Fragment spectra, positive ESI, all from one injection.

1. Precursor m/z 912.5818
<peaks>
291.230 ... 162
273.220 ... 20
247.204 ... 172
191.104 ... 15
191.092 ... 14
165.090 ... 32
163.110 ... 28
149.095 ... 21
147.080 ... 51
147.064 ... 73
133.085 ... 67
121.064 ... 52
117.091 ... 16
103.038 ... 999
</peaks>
C45H86NO17+; most likely C45H82O17 as [M+NH4]+. No structure assigned. (p = 0.82). Observed at 14.8 min.
Peaks:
- 291.230 = C19H31O2+
- 247.204 = C17H27O+
- 147.080 = C10H11O+
- 147.064 = C6H11O4+
- 133.085 = C6H13O3+
- 121.064 = C8H9O+
- 103.038 = C4H7O3+
Possible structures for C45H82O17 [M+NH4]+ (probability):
- CCCCCCCCCc1ccc(OCCOCCOCCOCCOCCOCCOCCOCCOCCOCCOCCOCCOCCOCCOCC(=O)O)cc1 (in silico), p=0.19
- CCC(C)CCC(CC)c1ccc(OCCOCCOCCOCCOCCOCCOCCOCCOCCOCCOCCOCCOCCOCCOCC(=O)O)cc1, p=0.05
- other, p=0.76

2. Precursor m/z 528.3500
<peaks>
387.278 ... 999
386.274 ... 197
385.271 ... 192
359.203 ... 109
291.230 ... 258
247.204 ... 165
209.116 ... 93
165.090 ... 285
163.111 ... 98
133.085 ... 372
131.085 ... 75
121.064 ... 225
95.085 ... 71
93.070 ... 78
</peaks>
By mass alone: 133.085 C6H13O3+, 131.085 C10H11+, 121.064 C8H9O+, 95.085 C7H11+, 93.070 C7H9+. Observed at 15.3 min.

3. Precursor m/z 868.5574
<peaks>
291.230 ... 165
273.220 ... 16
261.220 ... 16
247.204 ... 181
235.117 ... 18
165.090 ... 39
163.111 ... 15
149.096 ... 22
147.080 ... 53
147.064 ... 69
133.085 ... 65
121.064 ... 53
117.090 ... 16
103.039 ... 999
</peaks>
[M+NH4]+ of C43H78O16, probably CCCCCCCCCc1ccc(OCCOCCOCCOCCOCCOCCOCCOCCOCCOCCOCCOCCOCCOCC(=O)O)cc1. (p = 0.75). Observed at 14.9 min.
Peaks:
- 291.230 = C19H31O2+ (*CCOCCOc1ccc(CCCCCCCCC)cc1)
- 247.204 = C17H27O+ (*CCOc1ccc(CCCCCCCCC)cc1)
- 147.080 = C10H11O+
- 147.064 = C6H11O4+ (*CCOCCOCC(=O)O)
- 133.085 = C6H13O3+
- 121.064 = C8H9O+
- 103.039 = C4H7O3+ (*CCOCC(=O)O)
Possible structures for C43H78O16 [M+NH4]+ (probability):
- CCCCCCCCCc1ccc(OCCOCCOCCOCCOCCOCCOCCOCCOCCOCCOCCOCCOCCOCC(=O)O)cc1, p=0.75
- CCC(C)CCC(CC)c1ccc(OCCOCCOCCOCCOCCOCCOCCOCCOCCOCCOCCOCCOCCOCC(=O)O)cc1, p=0.05
- other, p=0.20

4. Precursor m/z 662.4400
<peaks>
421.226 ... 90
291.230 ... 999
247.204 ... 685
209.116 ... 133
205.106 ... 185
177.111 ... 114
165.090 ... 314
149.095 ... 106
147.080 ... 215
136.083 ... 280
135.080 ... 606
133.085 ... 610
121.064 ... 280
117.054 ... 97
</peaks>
By mass alone: 149.095 C10H13O+, 135.080 C9H11O+, 133.085 C6H13O3+, 121.064 C8H9O+, 117.054 C5H9O3+. Observed at 15.5 min.

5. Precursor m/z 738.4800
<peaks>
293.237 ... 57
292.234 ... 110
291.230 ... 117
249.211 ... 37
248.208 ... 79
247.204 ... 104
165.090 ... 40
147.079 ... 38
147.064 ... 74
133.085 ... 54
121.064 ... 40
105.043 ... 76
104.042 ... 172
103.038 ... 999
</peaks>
By mass alone: 133.085 C6H13O3+, 103.038 C4H7O3+. Observed at 15.6 min.

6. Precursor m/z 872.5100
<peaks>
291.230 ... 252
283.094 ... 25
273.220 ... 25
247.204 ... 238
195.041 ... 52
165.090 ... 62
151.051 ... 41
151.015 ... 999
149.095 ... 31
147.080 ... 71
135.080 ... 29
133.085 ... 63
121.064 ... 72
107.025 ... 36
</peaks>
By mass alone: 133.085 C6H13O3+, 121.064 C8H9O+. Observed at 15.7 min.

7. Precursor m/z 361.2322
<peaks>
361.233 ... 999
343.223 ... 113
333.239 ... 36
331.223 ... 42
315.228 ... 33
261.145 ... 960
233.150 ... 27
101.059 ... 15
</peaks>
Precursor loses H2O to 343.223. Candidate ion formulas, none certain: C20H34NaO4+, score 0.68. The first would be C20H34O4 as [M+Na]+. Under C20H34NaO4+: main product ions: 343.223 C20H32NaO3+, 331.223 C19H32NaO3+, 261.145 C14H22NaO3+. Observed at 14.7 min.

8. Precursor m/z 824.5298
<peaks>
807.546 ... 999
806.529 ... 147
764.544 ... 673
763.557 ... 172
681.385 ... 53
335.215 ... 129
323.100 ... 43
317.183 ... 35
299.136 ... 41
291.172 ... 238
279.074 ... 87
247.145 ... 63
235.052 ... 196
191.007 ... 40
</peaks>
Ion formula C41H78NO15+; adduct and structure open. This scan alone may not settle the call. Much of the strong signal is not assigned to this ion. Observed at 15.0 min.

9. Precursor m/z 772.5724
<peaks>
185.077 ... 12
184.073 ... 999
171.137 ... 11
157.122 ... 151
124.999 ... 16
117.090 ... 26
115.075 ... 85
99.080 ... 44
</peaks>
By mass alone: 157.122 C9H17O2+, 115.075 C6H11O2+. Observed at 14.9 min.

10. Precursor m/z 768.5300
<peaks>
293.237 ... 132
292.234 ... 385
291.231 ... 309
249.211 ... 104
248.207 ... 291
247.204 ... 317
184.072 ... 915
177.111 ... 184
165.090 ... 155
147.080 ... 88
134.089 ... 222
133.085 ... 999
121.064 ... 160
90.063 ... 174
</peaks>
By mass alone: 133.085 C6H13O3+, 121.064 C8H9O+. Observed at 14.5 min.

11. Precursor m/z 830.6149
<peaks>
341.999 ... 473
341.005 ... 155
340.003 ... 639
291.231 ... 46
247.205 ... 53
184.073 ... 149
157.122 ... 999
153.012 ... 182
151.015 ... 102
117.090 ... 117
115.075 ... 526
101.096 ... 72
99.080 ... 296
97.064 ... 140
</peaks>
By mass alone: 157.122 C9H17O2+, 115.075 C6H11O2+, 101.096 C6H13O+, 99.080 C6H11O+, 97.064 C6H9O+. Observed at 15.5 min.

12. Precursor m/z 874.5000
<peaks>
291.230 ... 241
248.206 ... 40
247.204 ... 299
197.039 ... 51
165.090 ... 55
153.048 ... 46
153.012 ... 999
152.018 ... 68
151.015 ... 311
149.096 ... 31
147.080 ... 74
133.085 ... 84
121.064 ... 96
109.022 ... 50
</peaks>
By mass alone: 133.085 C6H13O3+, 121.064 C8H9O+. Observed at 15.8 min.

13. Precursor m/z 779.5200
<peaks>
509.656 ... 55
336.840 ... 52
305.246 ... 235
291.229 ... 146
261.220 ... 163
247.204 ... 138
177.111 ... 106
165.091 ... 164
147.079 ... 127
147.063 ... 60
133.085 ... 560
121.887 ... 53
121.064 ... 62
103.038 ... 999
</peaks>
By mass alone: 165.091 C10H13O2+, 133.085 C6H13O3+, 121.064 C8H9O+, 103.038 C4H7O3+. Observed at 15.3 min.

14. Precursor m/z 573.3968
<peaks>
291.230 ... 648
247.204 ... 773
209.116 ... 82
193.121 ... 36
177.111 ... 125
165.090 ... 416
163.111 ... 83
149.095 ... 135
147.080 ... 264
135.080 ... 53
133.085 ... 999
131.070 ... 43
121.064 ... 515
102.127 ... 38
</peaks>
[M+H]+ of C31H56O9; best candidate, uncertain: CCCCCCCCCc1ccc(OCCOCCOCCOCCOCCOCCOCCOCCO)cc1. (p = 0.54). Observed at 14.8 min.
Peaks:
- 291.230 = C19H31O2+
- 247.204 = C17H27O+
- 209.116 = C12H17O3+
- 165.090 = C10H13O2+
- 163.111 = C11H15O+
- 149.095 = C10H13O+
- 147.080 = C10H11O+
- 135.080 = C9H11O+
- 131.070 = C6H11O3+
- 121.064 = C8H9O+
Possible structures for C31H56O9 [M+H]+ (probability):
- CCCCCCCCCc1ccc(OCCOCCOCCOCCOCCOCCOCCOCCO)cc1, p=0.54
- CCCCCCC(C)(C)c1ccc(OCCOCCOCCOCCOCCOCCOCCOCCO)cc1, p=0.03
- CCC(C)CCC(CC)c1ccc(OCCOCCOCCOCCOCCOCCOCCOCCO)cc1, p=0.03
- other, p=0.40

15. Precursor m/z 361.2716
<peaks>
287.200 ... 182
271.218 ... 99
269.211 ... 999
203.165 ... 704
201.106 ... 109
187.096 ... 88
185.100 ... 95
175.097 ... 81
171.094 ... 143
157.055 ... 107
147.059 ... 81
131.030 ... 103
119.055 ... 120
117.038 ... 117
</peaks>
Best ion formula, uncertain: C23H37O3+. Observed at 15.7 min.

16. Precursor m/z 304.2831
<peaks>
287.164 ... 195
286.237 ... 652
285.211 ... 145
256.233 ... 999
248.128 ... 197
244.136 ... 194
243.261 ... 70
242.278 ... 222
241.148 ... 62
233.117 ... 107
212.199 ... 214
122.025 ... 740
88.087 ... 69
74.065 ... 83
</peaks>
Best ion formula, uncertain: C17H38NO3+. This scan alone may not settle the call. Much of the strong signal is not assigned to this ion. Observed at 15.9 min.

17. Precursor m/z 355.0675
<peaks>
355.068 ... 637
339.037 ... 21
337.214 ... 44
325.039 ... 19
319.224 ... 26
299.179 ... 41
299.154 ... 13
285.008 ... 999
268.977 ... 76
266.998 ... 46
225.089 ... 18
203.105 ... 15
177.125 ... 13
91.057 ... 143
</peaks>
Reads as siloxane background ion. (p = 0.95). Observed at 15.5 min.

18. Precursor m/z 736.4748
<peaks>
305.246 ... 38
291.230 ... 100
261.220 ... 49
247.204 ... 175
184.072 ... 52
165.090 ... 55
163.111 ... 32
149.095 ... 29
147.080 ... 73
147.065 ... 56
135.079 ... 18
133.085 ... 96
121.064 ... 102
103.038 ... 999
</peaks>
Candidate ion formulas, none certain: C44H66NO8+, score 0.57. The first would be C44H65NO8 as [M+H]+. Under C44H66NO8+: fragments: 291.230 C19H31O2+, 261.220 C18H29O+, 247.204 C17H27O+, 165.090 C10H13O2+, 147.080 C10H11O+, 147.065 C6H11O4+, 121.064 C8H9O+, 103.038 C4H7O3+. Observed at 15.3 min.

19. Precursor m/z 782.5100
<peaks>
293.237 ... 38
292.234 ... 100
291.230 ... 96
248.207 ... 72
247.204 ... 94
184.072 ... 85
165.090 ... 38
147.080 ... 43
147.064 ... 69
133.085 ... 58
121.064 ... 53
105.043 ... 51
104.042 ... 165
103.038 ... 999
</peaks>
By mass alone: 133.085 C6H13O3+, 103.038 C4H7O3+. Observed at 15.4 min.

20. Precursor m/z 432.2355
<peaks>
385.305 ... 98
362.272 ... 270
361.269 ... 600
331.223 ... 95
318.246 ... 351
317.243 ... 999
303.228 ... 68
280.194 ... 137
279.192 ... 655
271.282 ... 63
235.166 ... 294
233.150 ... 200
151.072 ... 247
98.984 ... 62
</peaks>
Best ion formula, uncertain: C24H34NO6+. This scan alone may not settle the call. Much of the strong signal is not assigned to this ion. Observed at 15.7 min.

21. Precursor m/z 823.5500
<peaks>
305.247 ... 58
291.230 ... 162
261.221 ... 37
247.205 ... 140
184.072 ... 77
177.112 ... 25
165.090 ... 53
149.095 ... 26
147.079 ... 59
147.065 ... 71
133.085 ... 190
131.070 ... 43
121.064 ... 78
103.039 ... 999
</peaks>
By mass alone: 133.085 C6H13O3+, 121.064 C8H9O+, 103.039 C4H7O3+. Observed at 15.1 min.

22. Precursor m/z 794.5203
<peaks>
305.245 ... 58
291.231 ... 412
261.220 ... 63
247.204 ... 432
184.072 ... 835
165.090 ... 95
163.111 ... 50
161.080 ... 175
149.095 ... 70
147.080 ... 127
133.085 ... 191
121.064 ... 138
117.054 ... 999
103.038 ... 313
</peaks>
By mass alone: 133.085 C6H13O3+, 121.064 C8H9O+, 117.054 C5H9O3+, 103.038 C4H7O3+. Observed at 16.0 min.

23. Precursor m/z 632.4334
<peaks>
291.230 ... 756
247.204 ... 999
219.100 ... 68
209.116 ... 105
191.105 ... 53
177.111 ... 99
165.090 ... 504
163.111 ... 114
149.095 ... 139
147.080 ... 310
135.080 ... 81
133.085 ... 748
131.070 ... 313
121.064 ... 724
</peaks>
C33H62NO10+; most likely C33H58O10 as [M+NH4]+. No structure assigned. (p = 0.85). Observed at 16.0 min.
Peaks:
- 291.230 = C19H31O2+
- 247.204 = C17H27O+
- 219.100 = C13H15O3+
- 209.116 = C12H17O3+
- 191.105 = C12H15O2+
- 177.111 = C8H17O4+
- 165.090 = C10H13O2+
- 163.111 = C11H15O+
- 149.095 = C10H13O+
- 147.080 = C10H11O+
- 135.080 = C9H11O+
- 133.085 = C6H13O3+
- 131.070 = C6H11O3+
- 121.064 = C8H9O+
Possible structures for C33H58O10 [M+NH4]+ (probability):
- CCCCCCCCCc1ccc(OCCOCCOCCOCCOCCOCCOCCOCCC(=O)OC)cc1, p=0.48
- CCCCCCCCCc1ccc(OCCOCCOCCOCCOCCOCCOCCOCCOCC=O)cc1, p=0.07
- CCCCCCCCCc1ccc(OCCOCCOCCOCCOCCOCCOCCOCCOC(C)=O)cc1, p=0.04
- other, p=0.41

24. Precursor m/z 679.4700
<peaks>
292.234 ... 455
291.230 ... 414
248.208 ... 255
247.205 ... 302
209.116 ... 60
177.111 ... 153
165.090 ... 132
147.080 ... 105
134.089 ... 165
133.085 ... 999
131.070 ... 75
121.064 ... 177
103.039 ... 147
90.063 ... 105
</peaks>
By mass alone: 133.085 C6H13O3+, 131.070 C6H11O3+, 121.064 C8H9O+, 103.039 C4H7O3+. Observed at 14.6 min.

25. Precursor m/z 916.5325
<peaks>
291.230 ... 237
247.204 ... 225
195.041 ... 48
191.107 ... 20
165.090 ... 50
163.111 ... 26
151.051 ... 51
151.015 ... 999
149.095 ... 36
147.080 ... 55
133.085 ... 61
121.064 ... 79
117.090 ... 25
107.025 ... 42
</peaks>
By mass alone: 133.085 C6H13O3+, 121.064 C8H9O+. Observed at 15.5 min.

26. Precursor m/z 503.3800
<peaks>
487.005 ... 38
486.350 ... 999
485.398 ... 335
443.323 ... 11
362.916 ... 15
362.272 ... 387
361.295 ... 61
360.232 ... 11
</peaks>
Best ion formula, uncertain: C30H51N2O4+. This scan alone may not settle the call. Observed at 15.5 min.

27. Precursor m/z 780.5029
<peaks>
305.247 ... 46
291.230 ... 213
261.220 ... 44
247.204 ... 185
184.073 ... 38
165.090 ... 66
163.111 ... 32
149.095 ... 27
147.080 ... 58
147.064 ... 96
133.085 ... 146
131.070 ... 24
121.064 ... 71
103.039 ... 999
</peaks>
By mass alone: 133.085 C6H13O3+, 121.064 C8H9O+, 103.039 C4H7O3+. Observed at 15.1 min.

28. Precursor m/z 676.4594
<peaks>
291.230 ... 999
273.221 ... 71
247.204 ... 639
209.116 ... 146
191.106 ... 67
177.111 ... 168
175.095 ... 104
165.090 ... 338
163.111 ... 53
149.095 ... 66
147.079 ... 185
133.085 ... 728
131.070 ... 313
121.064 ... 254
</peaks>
Tentatively CCCCCCCCCc1ccc(OCCOCCOCCOCCOCCOCCOCCOCCOCCOCC=O)cc1 or a related isomer (C35H62O11, [M+NH4]+). (p = 0.52). Observed at 15.8 min.
Peaks:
- 291.230 = C19H31O2+
- 273.221 = C19H29O+
- 247.204 = C17H27O+
- 209.116 = C12H17O3+
- 191.106 = C12H15O2+
- 177.111 = C8H17O4+
- 175.095 = C8H15O4+
- 165.090 = C10H13O2+
- 163.111 = C11H15O+
- 149.095 = C10H13O+
- 147.079 = C10H11O+
- 133.085 = C6H13O3+
- 131.070 = C6H11O3+
- 121.064 = C8H9O+
Possible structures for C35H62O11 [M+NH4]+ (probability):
- CCCCCCCCCc1ccc(OCCOCCOCCOCCOCCOCCOCCOCCOCCC(=O)OC)cc1, p=0.30
- CCCCCCCCCc1ccc(OCCOCCOCCOCCOCCOCCOCCOCCOCCOC(C)=O)cc1, p=0.16
- CCCCCCCCCc1ccc(OCCOCCOCCOCCOCCOCCOCCOCCOCCOCC=O)cc1, p=0.05
- other, p=0.49

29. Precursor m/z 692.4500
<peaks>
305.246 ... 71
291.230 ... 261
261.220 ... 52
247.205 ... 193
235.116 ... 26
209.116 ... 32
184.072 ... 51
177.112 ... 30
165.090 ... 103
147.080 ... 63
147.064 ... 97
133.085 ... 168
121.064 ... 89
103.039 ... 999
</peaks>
By mass alone: 133.085 C6H13O3+, 121.064 C8H9O+, 103.039 C4H7O3+. Candidate ion formulas, none certain: C42H62NO7+, score 0.14. Observed at 15.5 min.

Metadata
Species: Homo sapiens
Instrument: LTQ Orbitrap Velos
Preparation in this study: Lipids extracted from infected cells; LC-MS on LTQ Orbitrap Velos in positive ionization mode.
Sample: strain: 2B4; method: lipidomics, positive ionization, LTQ Orbitrap Velos; treatment: icSARS-CoV infection; time: 48 h post-infection; material: cells; dose: MOI 5
Dataset: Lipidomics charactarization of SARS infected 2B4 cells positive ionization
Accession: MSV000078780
